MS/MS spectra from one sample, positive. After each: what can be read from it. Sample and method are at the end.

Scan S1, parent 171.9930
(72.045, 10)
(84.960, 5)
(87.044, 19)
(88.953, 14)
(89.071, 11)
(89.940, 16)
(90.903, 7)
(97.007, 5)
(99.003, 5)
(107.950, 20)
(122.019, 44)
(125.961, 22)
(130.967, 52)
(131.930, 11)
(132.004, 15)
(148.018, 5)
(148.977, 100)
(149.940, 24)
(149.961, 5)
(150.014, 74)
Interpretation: Reads as inorganic or metal-containing ion. RT = 2.4 min

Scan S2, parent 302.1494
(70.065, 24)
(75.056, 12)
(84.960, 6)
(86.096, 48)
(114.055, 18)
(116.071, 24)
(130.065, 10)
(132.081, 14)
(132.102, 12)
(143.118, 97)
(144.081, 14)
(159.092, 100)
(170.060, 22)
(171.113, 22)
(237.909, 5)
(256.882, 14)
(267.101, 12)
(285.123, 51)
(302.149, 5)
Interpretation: Likely trp-pro, NC(Cc1c[nH]c2ccccc12)C(=O)N1CCCC1C(=O)O or a close isomer (C16H19N3O3, [M+H]+). Class: Carboxylic acids and derivatives. RT = 2.5 min.
Fragment ions: 302.149: C16H20N3O3+ precursor | 285.123: C16H17N2O3+ (NH3 lost) | 171.113: C8H15N2O2+ | 170.060: C11H8NO+ | 159.092: C10H11N2+ | 144.081: C10H10N+ | 143.118: C7H15N2O+ | 132.102: C6H14NO2+ | 132.081: C9H10N+ | 130.065: C9H8N+ | 116.071: C5H10NO2+ | 114.055: C5H8NO2+ | 86.096: C5H12N+ | 75.056: C2H7N2O+ | 70.065: C4H8N+
Chance of each structure for C16H19N3O3 [M+H]+: trp-pro, NC(Cc1c[nH]c2ccccc12)C(=O)N1CCCC1C(=O)O (79%) | none of these (21%)

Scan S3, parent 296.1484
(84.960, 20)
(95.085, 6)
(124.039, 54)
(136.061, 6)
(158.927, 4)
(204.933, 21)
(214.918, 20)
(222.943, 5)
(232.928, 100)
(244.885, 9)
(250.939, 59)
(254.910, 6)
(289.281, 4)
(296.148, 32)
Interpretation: Low-mass fragments fit 124.039 C6H6NO2+, 95.085 C7H11+. RT = 2.4 min

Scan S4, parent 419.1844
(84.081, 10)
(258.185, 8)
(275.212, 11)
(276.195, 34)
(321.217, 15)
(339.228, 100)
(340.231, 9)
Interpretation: Ranked ion formulas (unconfirmed): C18H31N2O7S+ (81% of fragment height). Mass differences fit SO3 to 339.228. Low-mass fragments fit 84.081 C5H10N+. RT = 2.5 min

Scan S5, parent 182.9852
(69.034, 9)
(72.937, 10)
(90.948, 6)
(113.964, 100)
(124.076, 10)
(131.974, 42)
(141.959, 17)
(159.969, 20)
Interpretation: Reads as inorganic or metal-containing ion. RT = 2.4 min

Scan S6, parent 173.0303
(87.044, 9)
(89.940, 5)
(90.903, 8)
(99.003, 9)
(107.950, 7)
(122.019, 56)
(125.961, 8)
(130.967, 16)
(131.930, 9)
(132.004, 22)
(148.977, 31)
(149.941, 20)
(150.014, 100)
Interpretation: Reads as inorganic or metal-containing ion. This scan alone may not settle the call. RT = 2.5 min

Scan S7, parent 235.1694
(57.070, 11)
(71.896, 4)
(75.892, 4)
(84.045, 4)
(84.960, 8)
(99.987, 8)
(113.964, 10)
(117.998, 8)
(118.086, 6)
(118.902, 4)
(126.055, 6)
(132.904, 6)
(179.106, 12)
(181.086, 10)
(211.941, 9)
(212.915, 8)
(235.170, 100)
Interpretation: Composition C15H23O2+; not identified further. RT = 2.4 min

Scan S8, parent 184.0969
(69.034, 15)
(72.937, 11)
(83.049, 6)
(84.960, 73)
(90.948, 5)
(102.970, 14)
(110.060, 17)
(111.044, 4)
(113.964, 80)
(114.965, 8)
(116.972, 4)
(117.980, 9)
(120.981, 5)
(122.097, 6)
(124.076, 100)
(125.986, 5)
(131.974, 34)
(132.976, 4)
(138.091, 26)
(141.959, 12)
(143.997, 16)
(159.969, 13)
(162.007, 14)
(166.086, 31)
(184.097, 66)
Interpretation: Composition C9H14NO3+; not identified further. This scan alone may not settle the call. Much of the strong signal is not assigned to this ion. RT = 2.4 min

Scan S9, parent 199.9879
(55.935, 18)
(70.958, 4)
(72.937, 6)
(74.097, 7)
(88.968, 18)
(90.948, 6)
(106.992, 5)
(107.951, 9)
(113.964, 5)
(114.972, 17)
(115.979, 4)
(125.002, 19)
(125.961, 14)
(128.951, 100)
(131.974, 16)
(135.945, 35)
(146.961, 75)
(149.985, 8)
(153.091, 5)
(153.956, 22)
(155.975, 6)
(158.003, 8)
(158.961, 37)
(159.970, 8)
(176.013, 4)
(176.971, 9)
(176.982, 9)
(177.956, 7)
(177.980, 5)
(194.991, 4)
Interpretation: Reads as inorganic or metal-containing ion. RT = 2.4 min

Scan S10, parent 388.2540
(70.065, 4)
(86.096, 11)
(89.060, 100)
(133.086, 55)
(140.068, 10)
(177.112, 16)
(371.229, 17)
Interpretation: [M+NH4]+ of C16H34O9, probably Octaethylene glycol, OCCOCCOCCOCCOCCOCCOCCOCCO. RT = 2.4 min.
Fragment ions: 371.229: C16H35O9+ (NH3 lost) | 177.112: C8H17O4+ (piece *CCOCCOCCOCCO) | 133.086: C6H13O3+ (piece *CCOCCOCCO) | 89.060: C4H9O2+ (piece *CCOCCO)
Chance of each structure for C16H34O9 [M+NH4]+: Octaethylene glycol, OCCOCCOCCOCCOCCOCCOCCOCCO (89%) | none of these (11%)

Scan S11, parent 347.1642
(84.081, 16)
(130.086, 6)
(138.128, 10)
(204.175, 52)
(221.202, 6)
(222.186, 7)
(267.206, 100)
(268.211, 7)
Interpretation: Ranked ion formulas (unconfirmed): C15H27N2O5S+ (85% of fragment height). Mass differences fit SO3 to 267.206. Low-mass fragments fit 138.128 C9H16N+, 130.086 C6H12NO2+, 84.081 C5H10N+. Often a marker: 84.081 (lysine or pipecolate immonium); isomers are possible. RT = 2.3 min

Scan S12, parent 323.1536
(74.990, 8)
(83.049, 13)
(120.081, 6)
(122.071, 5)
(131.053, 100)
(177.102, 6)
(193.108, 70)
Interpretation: Ranked ion formulas (unconfirmed): C15H23N4O2S+ (95% of fragment height). The first would be C15H22N4O2S as [M+H]+. Assuming C15H23N4O2S+: fragment formulas: 193.108 C9H13N4O+, 177.102 C10H13N2O+, 131.053 C6H11OS+, 122.071 C6H8N3+, 120.081 C8H10N+, 83.049 C5H7O+, 74.990 C2H3OS+. RT = 2.3 min

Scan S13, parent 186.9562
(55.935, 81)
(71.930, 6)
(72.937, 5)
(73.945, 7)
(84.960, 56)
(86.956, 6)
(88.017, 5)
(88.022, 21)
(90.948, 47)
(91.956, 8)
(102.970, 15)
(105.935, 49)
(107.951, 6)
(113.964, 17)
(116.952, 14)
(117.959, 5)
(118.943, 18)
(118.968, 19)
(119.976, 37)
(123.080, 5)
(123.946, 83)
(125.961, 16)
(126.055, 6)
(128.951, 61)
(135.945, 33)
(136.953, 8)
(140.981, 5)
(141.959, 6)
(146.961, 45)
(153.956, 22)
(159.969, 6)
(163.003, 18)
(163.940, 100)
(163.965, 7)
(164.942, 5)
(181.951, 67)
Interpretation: Reads as inorganic or metal-containing ion. RT = 2.5 min

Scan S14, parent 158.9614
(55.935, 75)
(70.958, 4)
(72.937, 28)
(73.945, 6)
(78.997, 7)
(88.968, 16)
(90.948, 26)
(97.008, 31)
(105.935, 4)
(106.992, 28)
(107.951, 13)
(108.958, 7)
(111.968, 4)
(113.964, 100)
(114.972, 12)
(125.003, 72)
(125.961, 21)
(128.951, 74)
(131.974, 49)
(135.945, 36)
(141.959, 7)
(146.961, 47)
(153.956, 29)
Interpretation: Reads as inorganic or metal-containing ion. RT = 2.3 min

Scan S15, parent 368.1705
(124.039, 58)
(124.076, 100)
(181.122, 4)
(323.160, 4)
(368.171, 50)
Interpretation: Ion formula probably C18H26NO7+. This ion alone may not settle the call. RT = 2.5 min.
Fragment ions: 368.171: C18H26NO7+ precursor | 181.122: C11H17O2+ | 124.076: C7H10NO+ | 124.039: C6H6NO2+

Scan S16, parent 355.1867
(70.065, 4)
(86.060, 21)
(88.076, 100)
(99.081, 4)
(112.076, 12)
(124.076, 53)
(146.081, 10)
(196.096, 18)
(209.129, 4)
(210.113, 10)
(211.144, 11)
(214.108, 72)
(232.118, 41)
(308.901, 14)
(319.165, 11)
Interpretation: Ranked ion formulas (unconfirmed): C17H27N2O6+ (93% of fragment height). Assuming C17H27N2O6+: fragment formulas: 319.165 C17H23N2O4+, 232.118 C10H18NO5+, 214.108 C10H16NO4+, 211.144 C11H19N2O2+, 210.113 C11H16NO3+, 209.129 C11H17N2O2+, 196.096 C10H14NO3+, 146.081 C6H12NO3+, 124.076 C7H10NO+, 112.076 C6H10NO+, 99.081 C6H11O+, 88.076 C4H10NO+, 86.060 C4H8NO+, 70.065 C4H8N+. Mass differences fit 2 H2O to 319.165. RT = 2.5 min

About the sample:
Source: Mus musculus
MS platform: Q Exactive
Preparation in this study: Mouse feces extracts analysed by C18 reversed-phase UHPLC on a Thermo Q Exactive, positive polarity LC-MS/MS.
Material: feces
Genotype: Fpr1 knockout
Medium: high-fat diet
Title: SEED - Fpr1
Tags: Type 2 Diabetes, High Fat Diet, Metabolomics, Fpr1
